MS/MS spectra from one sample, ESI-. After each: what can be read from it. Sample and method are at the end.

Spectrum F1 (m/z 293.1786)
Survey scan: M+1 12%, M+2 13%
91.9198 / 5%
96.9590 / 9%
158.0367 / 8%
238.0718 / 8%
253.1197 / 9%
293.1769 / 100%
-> Ion formula probably C14H29O4S-. It comes off at 12.3 min. CE 10.

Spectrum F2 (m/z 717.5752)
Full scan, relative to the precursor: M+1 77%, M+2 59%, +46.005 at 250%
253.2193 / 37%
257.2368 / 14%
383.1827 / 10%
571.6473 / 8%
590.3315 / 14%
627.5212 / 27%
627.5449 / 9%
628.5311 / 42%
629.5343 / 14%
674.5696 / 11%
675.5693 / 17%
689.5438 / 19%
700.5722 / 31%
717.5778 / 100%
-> Precursor loses C2H4 to 689.5438, C2H2O to 675.5693, HNCO to 674.5696. It comes off at 12.3 min. CE 10.

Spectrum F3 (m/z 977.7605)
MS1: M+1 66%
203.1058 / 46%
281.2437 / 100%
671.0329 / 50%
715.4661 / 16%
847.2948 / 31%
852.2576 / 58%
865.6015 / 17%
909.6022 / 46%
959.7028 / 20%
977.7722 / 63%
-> Ion formula probably C58H105O11-. It comes off at 12.3 min. CE 10.

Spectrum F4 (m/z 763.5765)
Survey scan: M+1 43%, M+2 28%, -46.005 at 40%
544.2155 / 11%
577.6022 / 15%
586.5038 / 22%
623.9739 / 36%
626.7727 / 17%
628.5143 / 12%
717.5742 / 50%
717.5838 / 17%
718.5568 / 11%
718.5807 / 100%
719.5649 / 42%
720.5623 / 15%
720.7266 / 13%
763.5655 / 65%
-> Ion formula probably C42H84O9P-. A better scan would help confirm this. Confidence 0.70. It comes off at 12.3 min. CE 10.
Peak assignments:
m/z 717.5742 C41H82O7P- (CH2O2 lost)

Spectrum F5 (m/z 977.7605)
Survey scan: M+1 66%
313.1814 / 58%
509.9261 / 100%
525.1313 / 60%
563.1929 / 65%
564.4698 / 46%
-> Ion formula probably C58H105O11-. It comes off at 12.3 min. CE 10.

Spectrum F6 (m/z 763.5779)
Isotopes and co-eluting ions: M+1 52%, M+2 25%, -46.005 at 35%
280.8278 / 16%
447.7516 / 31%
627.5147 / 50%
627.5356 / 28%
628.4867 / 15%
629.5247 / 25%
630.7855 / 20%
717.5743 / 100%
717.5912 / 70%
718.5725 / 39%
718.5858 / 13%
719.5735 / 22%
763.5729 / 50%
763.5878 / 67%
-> Ion formula probably C42H84O9P-. A better scan would help confirm this. It comes off at 12.3 min. CE 10.

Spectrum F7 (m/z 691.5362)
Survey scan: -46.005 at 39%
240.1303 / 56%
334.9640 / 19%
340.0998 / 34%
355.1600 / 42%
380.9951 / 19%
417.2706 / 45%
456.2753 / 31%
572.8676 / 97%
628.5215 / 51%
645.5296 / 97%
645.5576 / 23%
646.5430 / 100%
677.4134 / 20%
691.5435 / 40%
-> Reads as inorganic or metal-containing ion. A better scan would help confirm this. Confidence 0.78. It comes off at 12.3 min. CE 10.

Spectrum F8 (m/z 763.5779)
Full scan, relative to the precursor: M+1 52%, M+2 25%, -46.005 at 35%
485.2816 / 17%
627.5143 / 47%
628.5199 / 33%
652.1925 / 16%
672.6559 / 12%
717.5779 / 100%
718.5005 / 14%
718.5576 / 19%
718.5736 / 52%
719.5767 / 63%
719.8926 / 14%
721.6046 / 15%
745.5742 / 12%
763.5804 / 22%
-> Ion formula probably C42H84O9P-. A better scan would help confirm this. It comes off at 12.3 min. CE 10.

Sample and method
Mass spectrometer: Waters SYNAPT G2-S
